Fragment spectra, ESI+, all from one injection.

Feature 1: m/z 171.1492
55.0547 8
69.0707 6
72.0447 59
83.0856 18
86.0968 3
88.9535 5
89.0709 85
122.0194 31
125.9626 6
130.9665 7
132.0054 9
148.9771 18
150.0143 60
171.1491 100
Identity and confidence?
[M+H]+ of C9H18N2O; best candidate, uncertain: 3-Cyclohexyl-1,1-dimethylurea, CN(C)C(=O)NC1CCCCC1. tR 4.3 min.
Ranked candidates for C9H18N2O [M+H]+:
3-Cyclohexyl-1,1-dimethylurea, CN(C)C(=O)NC1CCCCC1, p=0.62
not listed, p=0.38
Fragment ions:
171.1491 = precursor
89.0709 = C3H9N2O+
83.0856 = C6H11+
72.0447 = C3H6NO+
69.0707 = C5H9+
55.0547 = C4H7+

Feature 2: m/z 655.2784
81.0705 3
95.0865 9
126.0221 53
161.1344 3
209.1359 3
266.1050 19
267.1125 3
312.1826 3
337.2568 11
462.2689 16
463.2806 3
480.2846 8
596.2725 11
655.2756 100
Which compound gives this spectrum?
By mass alone: 95.0865 C7H11+, 81.0705 C6H9+. Formula: undetermined. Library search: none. tR 4.3 min.

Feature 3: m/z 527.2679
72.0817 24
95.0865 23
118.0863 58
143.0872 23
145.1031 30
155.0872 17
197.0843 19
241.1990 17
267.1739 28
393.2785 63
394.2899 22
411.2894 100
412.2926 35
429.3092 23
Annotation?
Best ion formula, uncertain: C27H43O8S+. A better scan would help confirm this. tR 4.3 min.

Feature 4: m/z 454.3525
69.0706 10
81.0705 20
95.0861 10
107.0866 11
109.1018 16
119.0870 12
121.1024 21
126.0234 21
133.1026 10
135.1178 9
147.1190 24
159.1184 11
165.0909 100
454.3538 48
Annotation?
C26H48NO5+; most likely C26H44O5 as [M+NH4]+. No structure assigned. tR 4.3 min.
Ranked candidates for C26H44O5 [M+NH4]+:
COC(C(C)O)C(C)C1OC1(C)CC(C)C=CC=C(C)C1OC(CC(C)=O)CCC1C, p=0.18
COC(=O)CC1CCC(C)C(C(C)=CC=CC(C)CC(C)=CC(C)C(OC)C(C)O)O1, p=0.11
Xestin A, CC=CC=CCCCCCCCCCCCCCC1(OC)C=CC(CC(=O)OC)OO1, p=0.09
not listed, p=0.62
Fragment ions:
454.3538 = precursor
165.0909 = C10H13O2+
135.1178 = C10H15+
109.1018 = C8H13+
107.0866 = C8H11+
95.0861 = C7H11+
81.0705 = C6H9+
69.0706 = C5H9+

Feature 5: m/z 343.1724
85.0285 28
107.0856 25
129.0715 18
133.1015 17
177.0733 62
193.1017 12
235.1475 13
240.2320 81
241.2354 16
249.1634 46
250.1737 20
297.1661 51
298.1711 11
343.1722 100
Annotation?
Best ion formula, uncertain: C21H27O2S+. tR 4.3 min.
Fragment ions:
343.1722 = precursor
297.1661 = C20H25S+
249.1634 = C19H21+
235.1475 = C18H19+
193.1017 = C15H13+
177.0733 = C11H13S+
133.1015 = C10H13+
107.0856 = C8H11+
85.0285 = C4H5O2+

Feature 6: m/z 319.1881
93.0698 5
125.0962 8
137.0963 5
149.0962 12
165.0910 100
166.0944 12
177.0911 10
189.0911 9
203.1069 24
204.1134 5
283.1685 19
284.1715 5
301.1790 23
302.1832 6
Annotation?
C19H27O4+; most likely C19H26O4 as [M+H]+. No structure assigned. tR 4.4 min.
Ranked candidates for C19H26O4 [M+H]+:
Cc1c(C)c2c(c(C)c1O)C=CC(C)(CCCC(C)C(=O)O)O2 (in silico), p=0.12
not listed, p=0.88
Fragment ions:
301.1790 = C19H25O3+
283.1685 = C19H23O2+
203.1069 = C13H15O2+
189.0911 = C12H13O2+
177.0911 = C11H13O2+
165.0910 = C10H13O2+
149.0962 = C10H13O+
137.0963 = C9H13O+
125.0962 = C8H13O+
93.0698 = C7H9+

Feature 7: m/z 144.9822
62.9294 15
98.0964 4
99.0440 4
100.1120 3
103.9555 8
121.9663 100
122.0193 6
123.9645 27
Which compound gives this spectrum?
Likely inorganic or metal-containing ion. tR 4.4 min.

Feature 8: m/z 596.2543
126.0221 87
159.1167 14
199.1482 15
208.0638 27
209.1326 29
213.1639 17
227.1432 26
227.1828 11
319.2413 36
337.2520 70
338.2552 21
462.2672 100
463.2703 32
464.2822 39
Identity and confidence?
Tentatively 3-Sulfocholyltaurine, CC(CCC(=O)NCCS(=O)(=O)O)C1CCC2C3C(O)CC4CC(OS(=O)(=O)O)CCC4(C)C3CC(O)C12C or a related isomer (C26H45NO10S2, [M+H]+). Class: Steroids and steroid derivatives. tR 4.4 min.
Ranked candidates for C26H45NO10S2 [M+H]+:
3-Sulfocholyltaurine, CC(CCC(=O)NCCS(=O)(=O)O)C1CCC2C3C(O)CC4CC(OS(=O)(=O)O)CCC4(C)C3CC(O)C12C, p=0.18
CC(CCC(=O)NCCS(=O)(=O)O)C1CCC2C3C(OS(=O)(=O)O)CC4CC(O)CCC4(C)C3CC(O)C12C, p=0.09
CC(CCC(=O)NCCS(=O)(=O)O)C1CCC2C3C(OS(=O)(=O)O)C(O)C4CC(O)CCC4(C)C3CCC12C, p=0.05
not listed, p=0.68
Fragment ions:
462.2672 = C22H40NO9+
337.2520 = C24H33O+
319.2413 = C24H31+
227.1828 = C14H27S+
227.1432 = C16H19O+
213.1639 = C16H21+
209.1326 = C16H17+
208.0638 = C7H14NO4S+
199.1482 = C15H19+
159.1167 = C12H15+
126.0221 = C2H8NO3S+

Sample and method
Organism: Mus musculus
Instrument: Q-Exactive
Preparation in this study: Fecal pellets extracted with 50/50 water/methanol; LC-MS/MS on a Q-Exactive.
Dose: 4 weeks
Time: collection 3
Cage: 10
Material: feces
Extract: 50/50 water/methanol
Genotype: LDLR knockout
Treatment: intermittent hypoxia (IHH)
Latitude and longitude as deposited: 32.84 N, 117.26 W
Setting: In chamber
Medium: high-fat diet
Dataset: Mouse Fecal Metabolites
